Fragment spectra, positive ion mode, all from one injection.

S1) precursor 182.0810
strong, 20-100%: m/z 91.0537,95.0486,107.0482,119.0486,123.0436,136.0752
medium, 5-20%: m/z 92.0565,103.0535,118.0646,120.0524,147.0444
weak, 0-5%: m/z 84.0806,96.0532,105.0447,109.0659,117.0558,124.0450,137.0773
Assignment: Likely Tyrosine, NC(Cc1ccc(O)cc1)C(=O)O (C9H11NO3, [M+H]+). Likely class: Carboxylic acids and derivatives. Observed at 0.3 min.
Possible structures for C9H11NO3 [M+H]+ (probability): Tyrosine, NC(Cc1ccc(O)cc1)C(=O)O 89%; none of these 11%
Annotated peaks: 91.0537 = C7H7+ benzyl/tropylium; 95.0486 = C6H7O+ (C3H5NO2 lost); 103.0535 = C8H7+ (CH5NO3 lost); 107.0482 = C7H7O+ hydroxybenzyl; 109.0659 = C7H9O+ (C2H3NO2 lost); 118.0646 = C8H8N+ (CH2O2 + H2O lost); 119.0486 = C8H7O+ (CH5NO2 lost); 123.0436 = C7H7O2+ (C2H5NO lost); 136.0752 = C8H10NO+ tyrosine immonium; 147.0444 = C9H7O2+ (H2O + NH3 lost)

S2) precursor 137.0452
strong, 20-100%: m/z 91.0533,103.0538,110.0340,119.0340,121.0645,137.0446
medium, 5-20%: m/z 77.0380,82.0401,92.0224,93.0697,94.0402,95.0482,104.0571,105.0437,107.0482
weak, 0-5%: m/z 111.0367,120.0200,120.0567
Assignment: Likely Hypoxanthine, Oc1ncnc2nc[nH]c12 (C5H4N4O, [M+H]+). Observed at 0.3 min.

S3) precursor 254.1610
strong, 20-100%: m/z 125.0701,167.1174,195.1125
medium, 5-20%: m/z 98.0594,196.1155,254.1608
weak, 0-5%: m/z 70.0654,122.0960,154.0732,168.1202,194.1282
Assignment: Tentatively Verpacamide A, NC(N)=NCCCC1NC(=O)C2CCCN2C1=O or a related isomer (C11H19N5O2, [M+H]+). Observed at 0.4 min.
Possible structures for C11H19N5O2 [M+H]+ (probability): Verpacamide A, NC(N)=NCCCC1NC(=O)C2CCCN2C1=O 68%; none of these 32%
Annotated peaks: 98.0594 = C5H8NO+; 125.0701 = C6H9N2O+; 167.1174 = C9H15N2O+ (C2H5N3O lost); 195.1125 = C10H15N2O2+ (CH5N3 lost); 254.1608 = C11H20N5O2+ precursor

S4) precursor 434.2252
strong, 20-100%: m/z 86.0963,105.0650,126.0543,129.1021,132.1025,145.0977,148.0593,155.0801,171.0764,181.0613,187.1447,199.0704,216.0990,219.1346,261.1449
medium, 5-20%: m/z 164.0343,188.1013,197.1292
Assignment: Ion C17H32N5O8+, likely [M+H]+ of C17H31N5O8; structure open. Likely class: Polypeptides. Observed at 0.9 min.
Annotated peaks: 86.0963 = C5H12N+; 105.0650 = C3H9N2O2+; 126.0543 = C6H8NO2+; 129.1021 = C6H13N2O+; 132.1025 = C6H14NO2+; 145.0977 = C6H13N2O2+; 155.0801 = C7H11N2O2+; 164.0343 = C8H6NO3+; 171.0764 = C7H11N2O3+; 181.0613 = C8H9N2O3+; 187.1447 = C9H19N2O2+; 188.1013 = C7H14N3O3+; 199.0704 = C8H11N2O4+

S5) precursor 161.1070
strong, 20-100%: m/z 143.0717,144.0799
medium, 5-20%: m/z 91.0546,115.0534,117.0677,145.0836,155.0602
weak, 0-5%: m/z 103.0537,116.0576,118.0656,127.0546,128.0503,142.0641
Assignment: Likely Tryptamine, NCCc1c[nH]c2ccccc12 (C10H12N2, [M+H]+). Observed at 1.3 min.
Possible structures for C10H12N2 [M+H]+ (probability): Tryptamine, NCCc1c[nH]c2ccccc12 83%; none of these 17%
Annotated peaks: 91.0546 = C7H7+ (C3H6N2 lost); 103.0537 = C8H7+ (C2H6N2 lost); 115.0534 = C9H7+ (CH6N2 lost); 117.0677 = C9H9+ (CH4N2 lost); 144.0799 = C10H10N+ (NH3 lost)

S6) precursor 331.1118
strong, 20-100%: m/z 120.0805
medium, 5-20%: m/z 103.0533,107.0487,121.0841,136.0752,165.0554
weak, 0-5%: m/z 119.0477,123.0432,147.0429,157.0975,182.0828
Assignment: Ion C17H19N2O3S+, likely [M+H]+ of C17H18N2O3S; structure open. Observed at 2.4 min.
Annotated peaks: 103.0533 = C8H7+; 107.0487 = C7H7O+; 120.0805 = C8H10N+; 136.0752 = C8H10NO+

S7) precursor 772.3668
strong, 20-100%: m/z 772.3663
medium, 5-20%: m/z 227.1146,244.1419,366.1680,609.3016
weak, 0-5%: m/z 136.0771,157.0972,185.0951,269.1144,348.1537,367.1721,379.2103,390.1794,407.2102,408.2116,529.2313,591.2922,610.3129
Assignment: Ion C35H50N9O11+, likely [M+H]+ of C35H49N9O11; structure open. Observed at 2.6 min.
Possible structures for C35H49N9O11 [M+H]+ (probability): N=C(N)NCCCC(NC(=O)C(N)CO)C(=O)NC(Cc1ccc(O)cc1)C(=O)N1CCCC1C(=O)NC(CO)C(=O)NC(Cc1ccc(O)cc1)C(=O)O (in silico) 22%; none of these 78%
Annotated peaks: 157.0972 = C7H13N2O2+; 185.0951 = C13H13O+; 772.3663 = C35H50N9O11+ precursor

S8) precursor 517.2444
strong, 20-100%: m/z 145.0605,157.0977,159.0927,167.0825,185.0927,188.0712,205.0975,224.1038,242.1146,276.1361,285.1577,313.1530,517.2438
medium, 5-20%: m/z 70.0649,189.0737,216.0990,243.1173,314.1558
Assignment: Ion C24H33N6O7+, likely [M+H]+ of C24H32N6O7; structure open. This scan alone may not settle the call. Observed at 2.6 min.
Possible structures for C24H32N6O7 [M+H]+ (probability): CC(NC(=O)CNC(=O)C(CO)NC(=O)C1CCCN1)C(=O)NC(Cc1c[nH]c2ccccc12)C(=O)O (in silico) 16%; none of these 84%
Annotated peaks: 70.0649 = C4H8N+; 145.0605 = C5H9N2O3+; 157.0977 = C7H13N2O2+; 159.0927 = C10H11N2+; 167.0825 = C8H11N2O2+; 185.0927 = C8H13N2O3+; 188.0712 = C11H10NO2+; 205.0975 = C11H13N2O2+; 276.1361 = C19H18NO+; 285.1577 = C17H21N2O2+; 313.1530 = C18H21N2O3+

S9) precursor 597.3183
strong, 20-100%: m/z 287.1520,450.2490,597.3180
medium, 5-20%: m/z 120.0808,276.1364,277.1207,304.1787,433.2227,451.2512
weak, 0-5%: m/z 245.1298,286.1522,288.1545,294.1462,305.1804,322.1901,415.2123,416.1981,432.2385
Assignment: Ion C29H41N8O6+, likely [M+H]+ of C29H40N8O6; structure open. This scan alone may not settle the call. Observed at 2.7 min.
Possible structures for C29H40N8O6 [M+H]+ (probability): N=C(N)NCCCC(NC(=O)C(N)Cc1ccccc1)C(=O)NC(CCC(N)=O)C(=O)NC(Cc1ccccc1)C(=O)O (in silico) 16%; none of these 84%
Annotated peaks: 120.0808 = C8H10N+; 276.1364 = C19H18NO+; 322.1901 = C20H24N3O+; 433.2227 = C25H29N4O3+; 450.2490 = C25H32N5O3+; 597.3180 = C29H41N8O6+ precursor

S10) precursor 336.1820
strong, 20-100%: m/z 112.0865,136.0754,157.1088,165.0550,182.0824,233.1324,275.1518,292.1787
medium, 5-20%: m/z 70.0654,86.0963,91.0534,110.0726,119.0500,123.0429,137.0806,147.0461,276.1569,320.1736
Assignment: Best ion formula, uncertain: C18H26NO5+. This scan alone may not settle the call. Observed at 2.8 min.
Annotated peaks: 70.0654 = C4H8N+; 86.0963 = C5H12N+; 91.0534 = C7H7+; 119.0500 = C8H7O+; 123.0429 = C7H7O2+; 136.0754 = C8H10NO+; 165.0550 = C9H9O3+

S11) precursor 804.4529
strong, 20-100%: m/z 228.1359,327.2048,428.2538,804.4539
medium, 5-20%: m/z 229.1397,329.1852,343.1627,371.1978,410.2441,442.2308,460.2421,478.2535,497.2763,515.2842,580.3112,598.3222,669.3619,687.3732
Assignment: Ion C34H62N9O13+, likely [M+H]+ of C34H61N9O13; structure open. Observed at 2.8 min.
Possible structures for C34H61N9O13 [M+H]+ (probability): CC(NC(=O)C(NC(=O)C(CO)NC(=O)C(NC(=O)C(NC(=O)C(CCC(N)=O)NC(=O)C(N)C(C)C)C(C)C)C(C)O)C(C)O)C(=O)NC(C(=O)O)C(C)C (in silico) 13%; none of these 87%
Annotated peaks: 228.1359 = C15H18NO+

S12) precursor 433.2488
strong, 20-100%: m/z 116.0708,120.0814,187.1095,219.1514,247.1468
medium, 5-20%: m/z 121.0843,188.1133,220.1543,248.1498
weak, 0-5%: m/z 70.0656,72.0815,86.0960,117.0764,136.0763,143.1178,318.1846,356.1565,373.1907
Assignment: Likely CC(NC(=O)C(NC(=O)C(N)Cc1ccccc1)C(C)C)C(=O)N1CCCC1C(=O)O or a close isomer (C22H32N4O5, [M+H]+). Observed at 2.9 min.
Possible structures for C22H32N4O5 [M+H]+ (probability): CC(NC(=O)C(NC(=O)C(N)Cc1ccccc1)C(C)C)C(=O)N1CCCC1C(=O)O 77%; none of these 23%
Annotated peaks: 116.0708 = C5H10NO2+; 120.0814 = C8H10N+; 247.1468 = C19H19+

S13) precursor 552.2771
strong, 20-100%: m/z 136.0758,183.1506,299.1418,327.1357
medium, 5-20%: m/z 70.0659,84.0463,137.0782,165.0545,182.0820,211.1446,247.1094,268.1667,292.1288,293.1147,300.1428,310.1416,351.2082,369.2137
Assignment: Best ion formula, uncertain: C27H39N5NaO6+. Another ion of the same compound would help confirm this. Observed at 3.6 min.
Annotated peaks: 70.0659 = C4H8N+; 136.0758 = C8H10NO+; 165.0545 = C9H9O3+; 182.0820 = C9H12NO3+

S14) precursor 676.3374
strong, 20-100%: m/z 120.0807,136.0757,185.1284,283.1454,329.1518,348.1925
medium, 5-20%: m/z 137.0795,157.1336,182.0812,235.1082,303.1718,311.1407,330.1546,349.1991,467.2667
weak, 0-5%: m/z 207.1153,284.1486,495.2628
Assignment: Ion C34H47N5NaO8+, likely [M+Na]+ of C34H47N5O8; structure open. Another ion of the same compound would help confirm this. Observed at 3.7 min.
Annotated peaks: 120.0807 = C8H10N+; 136.0757 = C8H10NO+; 157.1336 = C8H17N2O+; 182.0812 = C9H12NO3+

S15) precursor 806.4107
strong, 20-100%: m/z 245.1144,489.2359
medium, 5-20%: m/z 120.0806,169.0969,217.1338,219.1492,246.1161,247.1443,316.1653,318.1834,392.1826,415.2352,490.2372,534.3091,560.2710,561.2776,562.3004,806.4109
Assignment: Ion C41H56N7O10+, likely [M+H]+ of C41H55N7O10; structure open. This scan alone may not settle the call. Observed at 3.7 min.
Possible structures for C41H55N7O10 [M+H]+ (probability): CC(NC(=O)C(NC(=O)C(N)Cc1ccccc1)C(C)C)C(=O)N1CCCC1C(=O)NC(Cc1ccccc1)C(=O)N1CCCC1C(=O)NC(CCC(=O)O)C(=O)O 48%; none of these 52%
Annotated peaks: 120.0806 = C8H10N+; 169.0969 = C8H13N2O2+; 217.1338 = C13H17N2O+; 219.1492 = C13H19N2O+; 806.4109 = C41H56N7O10+ precursor

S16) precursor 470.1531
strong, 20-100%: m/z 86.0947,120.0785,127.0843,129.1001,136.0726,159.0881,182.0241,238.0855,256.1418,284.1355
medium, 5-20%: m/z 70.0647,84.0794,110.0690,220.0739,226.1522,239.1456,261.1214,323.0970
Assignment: Best ion formula, uncertain: C20H28N3O8S+. This scan alone may not settle the call. Observed at 3.9 min.
Annotated peaks: 70.0647 = C4H8N+; 84.0794 = C5H10N+; 86.0947 = C5H12N+; 110.0690 = C5H8N3+; 120.0785 = C8H10N+; 127.0843 = C6H11N2O+; 129.1001 = C6H13N2O+; 226.1522 = C11H20N3O2+; 256.1418 = C15H18N3O+; 261.1214 = C14H17N2O3+

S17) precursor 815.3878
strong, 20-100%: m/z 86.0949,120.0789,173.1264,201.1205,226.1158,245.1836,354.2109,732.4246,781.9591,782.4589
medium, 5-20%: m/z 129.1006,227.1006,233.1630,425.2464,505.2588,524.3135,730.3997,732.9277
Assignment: Best ion formula, uncertain: C43H55N6O10+. This scan alone may not settle the call. Observed at 4.2 min.
Possible structures for C43H54N6O10 [M+H]+ (probability): CC(C)CC(NC(=O)C(CCC(=O)O)NC(=O)C1CCCN1C(=O)C(Cc1ccc(O)cc1)NC(=O)C(N)Cc1ccccc1)C(=O)NC(Cc1ccccc1)C(=O)O 22%; none of these 78%
Annotated peaks: 86.0949 = C5H12N+; 120.0789 = C8H10N+; 129.1006 = C6H13N2O+; 173.1264 = C8H17N2O2+; 233.1630 = C14H21N2O+; 245.1836 = C12H25N2O3+

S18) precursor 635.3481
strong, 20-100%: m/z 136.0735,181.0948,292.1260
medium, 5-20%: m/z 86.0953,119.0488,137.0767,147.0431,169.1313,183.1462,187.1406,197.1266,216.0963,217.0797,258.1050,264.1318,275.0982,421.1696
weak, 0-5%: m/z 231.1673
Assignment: Best ion formula, uncertain: C36H52NaO8+. Another ion of the same compound would help confirm this. Observed at 4.4 min.
Annotated peaks: 119.0488 = C8H7O+; 147.0431 = C9H7O2+; 217.0797 = C11H14NaO3+

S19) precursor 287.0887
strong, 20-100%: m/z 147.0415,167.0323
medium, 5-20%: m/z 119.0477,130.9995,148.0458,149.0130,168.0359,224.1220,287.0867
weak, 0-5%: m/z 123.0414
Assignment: [M+H]+ of C16H14O5; best candidate, uncertain: Sakuranetin, COc1cc(O)c2c(c1)OC(c1ccc(O)cc1)CC2=O. This scan alone may not settle the call. Observed at 5.2 min.
Possible structures for C16H14O5 [M+H]+ (probability): Sakuranetin, COc1cc(O)c2c(c1)OC(c1ccc(O)cc1)CC2=O 65%; none of these 35%
Annotated peaks: 119.0477 = C8H7O+; 147.0415 = C9H7O2+; 167.0323 = C8H7O4+; 287.0867 = C16H15O5+ precursor

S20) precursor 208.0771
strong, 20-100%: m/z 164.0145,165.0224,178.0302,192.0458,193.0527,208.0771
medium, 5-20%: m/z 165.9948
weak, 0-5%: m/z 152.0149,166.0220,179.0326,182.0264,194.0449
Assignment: Best ion formula, uncertain: C11H14NOS+. This scan alone may not settle the call. Observed at 5.4 min.
Annotated peaks: 152.0149 = C7H6NOS+ (C4H8 lost); 164.0145 = C8H6NOS+ (C3H8 lost); 178.0302 = C9H8NOS+ (C2H6 lost); 192.0458 = C10H10NOS+ (CH4 lost); 208.0771 = C11H14NOS+ precursor

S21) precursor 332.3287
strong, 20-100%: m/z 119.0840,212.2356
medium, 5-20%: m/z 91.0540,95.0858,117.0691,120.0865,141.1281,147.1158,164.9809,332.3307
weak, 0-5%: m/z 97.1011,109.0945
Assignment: Tentatively dodecyl-[(4-ethylphenyl)methyl]-dimethylazanium, CCCCCCCCCCCC[N+](C)(C)Cc1ccc(CC)cc1 or a related isomer (C23H42N, [M]+). Observed at 7.1 min.
Possible structures for C23H42N [M]+ (probability): dodecyl-[(4-ethylphenyl)methyl]-dimethylazanium, CCCCCCCCCCCC[N+](C)(C)Cc1ccc(CC)cc1 57%; none of these 43%
Annotated peaks: 91.0540 = C7H7+; 95.0858 = C7H11+; 97.1011 = C7H13+; 117.0691 = C9H9+; 119.0840 = C9H11+; 147.1158 = C11H15+; 212.2356 = C14H30N+; 332.3307 = C23H42N+ precursor

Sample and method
Species: Mus musculus
Instrument: impact
Method: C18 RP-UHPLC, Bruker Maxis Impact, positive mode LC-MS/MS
